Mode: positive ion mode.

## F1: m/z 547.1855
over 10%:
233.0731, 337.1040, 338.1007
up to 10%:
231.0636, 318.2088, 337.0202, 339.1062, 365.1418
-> Candidate ion formulas, none certain: C25H31N4O8S+ (score 0.09, explains 97%). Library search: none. Eluted at 128 s.

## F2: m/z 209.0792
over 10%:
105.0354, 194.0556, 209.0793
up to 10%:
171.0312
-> The ion is C11H13O4+. This scan alone may not settle the call. Eluted at 142 s.

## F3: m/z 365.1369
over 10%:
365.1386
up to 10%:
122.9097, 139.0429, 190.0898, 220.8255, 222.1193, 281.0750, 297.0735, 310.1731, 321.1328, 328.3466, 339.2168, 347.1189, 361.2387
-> The ion is C20H22NaO5+. This ion alone may not settle the call. Eluted at 147 s.

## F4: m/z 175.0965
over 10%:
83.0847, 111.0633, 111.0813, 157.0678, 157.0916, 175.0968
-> Likely formula C8H14O4 ([M+H]+, ion C8H15O4+). Eluted at 157 s.

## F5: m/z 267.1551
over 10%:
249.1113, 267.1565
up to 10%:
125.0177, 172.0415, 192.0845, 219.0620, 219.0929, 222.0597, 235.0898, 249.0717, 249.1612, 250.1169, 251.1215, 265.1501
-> Ion formula probably C15H23O4+. This scan alone may not settle the call. Eluted at 161 s.

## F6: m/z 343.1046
over 10%:
105.0331 [C7H5O+], 140.0422, 163.0758 [C10H11O2+], 181.0492 [C9H9O4+], 182.0547, 325.0935 [C15H17O8+], 343.1039 [C15H19O9+ (precursor)]
up to 10%:
85.0308, 127.0392 [C6H7O3+], 164.0784, 180.9889, 181.0081, 199.0645, 227.1298 [C12H19O4+]
-> Ion formula probably C15H19O9+. Estimated probability 0.67. Eluted at 172 s.

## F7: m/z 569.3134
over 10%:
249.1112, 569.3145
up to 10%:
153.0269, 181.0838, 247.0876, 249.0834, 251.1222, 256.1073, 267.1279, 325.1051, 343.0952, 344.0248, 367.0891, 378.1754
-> The ion is C24H50NaO13+. This ion alone may not settle the call. Eluted at 172 s.

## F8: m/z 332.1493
over 10%:
149.0589 [C9H9O2+ (piece *CCOC(=O)c1ccccc1)], 150.0663, 151.0495, 171.1224, 179.0702 [C10H11O3+ (piece *COCCOC(=O)c1ccccc1)], 209.1169 [C12H17O3+], 253.0782, 259.1180, 278.1295, 312.2476, 313.1009, 315.1164, 330.2687, 332.1531 [C18H22NO5+ (precursor)]
-> Likely Diethylene glycol dibenzoate, O=C(OCCOCCOC(=O)c1ccccc1)c1ccccc1 (C18H18O5, [M+NH4]+). This scan alone may not settle the call. Estimated probability 0.79. Eluted at 175 s.
Chance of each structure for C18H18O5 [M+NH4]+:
- Diethylene glycol dibenzoate, O=C(OCCOCCOC(=O)c1ccccc1)c1ccccc1 (0.79)
- not listed (0.21)

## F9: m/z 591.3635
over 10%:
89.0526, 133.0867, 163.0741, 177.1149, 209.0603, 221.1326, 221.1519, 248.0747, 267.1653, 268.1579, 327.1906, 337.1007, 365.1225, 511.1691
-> Ion formula probably C26H55O14+. This scan alone may not settle the call. Much of the strong signal is not assigned to this ion. Eluted at 177 s.

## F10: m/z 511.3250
over 10%:
163.0676, 171.0127 [C3H7O8+], 171.0742, 173.0684, 174.1220, 180.9992 [C4H5O8+], 181.0507 [C9H9O4+], 200.0385, 220.0553, 267.1577, 268.1598, 285.1238, 323.0992, 389.0674
-> The ion is C26H48NaO8+. This scan alone may not settle the call. Estimated probability 0.94. Eluted at 180 s.

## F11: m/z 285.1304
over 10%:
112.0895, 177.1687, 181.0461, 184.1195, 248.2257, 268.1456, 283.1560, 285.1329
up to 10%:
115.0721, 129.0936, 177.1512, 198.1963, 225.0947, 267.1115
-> The ion is C12H22NaO6+. This ion alone may not settle the call. Eluted at 180 s.

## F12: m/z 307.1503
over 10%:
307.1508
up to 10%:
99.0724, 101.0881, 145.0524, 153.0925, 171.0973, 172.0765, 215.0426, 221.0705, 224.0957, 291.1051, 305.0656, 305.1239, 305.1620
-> Ion formula probably C15H24NaO5+. This ion alone may not settle the call. Eluted at 182 s.

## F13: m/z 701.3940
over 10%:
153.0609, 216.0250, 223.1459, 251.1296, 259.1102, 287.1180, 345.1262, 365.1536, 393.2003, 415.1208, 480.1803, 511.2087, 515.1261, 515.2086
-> Ion formula probably C30H62NaO16+. This ion alone may not settle the call. Eluted at 185 s.

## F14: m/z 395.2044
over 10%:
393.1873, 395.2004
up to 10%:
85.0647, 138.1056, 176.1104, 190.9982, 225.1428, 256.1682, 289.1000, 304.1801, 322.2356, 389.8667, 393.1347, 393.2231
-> Ion formula probably C19H32NaO7+. This ion alone may not settle the call. Eluted at 187 s.

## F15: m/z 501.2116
over 10%:
291.1234, 501.2120 [C25H34NaO9+ (precursor)]
up to 10%:
113.0599 [C6H9O2+], 123.0871, 155.0657, 188.1013, 261.1079 [C13H18NaO4+], 268.0963, 291.0977 [C17H16NaO3+], 317.1614 [C15H25O7+], 341.0835, 465.1117, 499.1693, 499.2002
-> Ion formula probably C25H34NaO9+. This ion alone may not settle the call. Estimated probability 0.57. Eluted at 190 s.

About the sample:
Organism: Homo sapiens
Acquired on: maXis
Material: skin swab
Treatment: decomposition of donor body outdoors
Method: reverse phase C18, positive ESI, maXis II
Extract: 80% methanol
Clinical group: deceased
Project: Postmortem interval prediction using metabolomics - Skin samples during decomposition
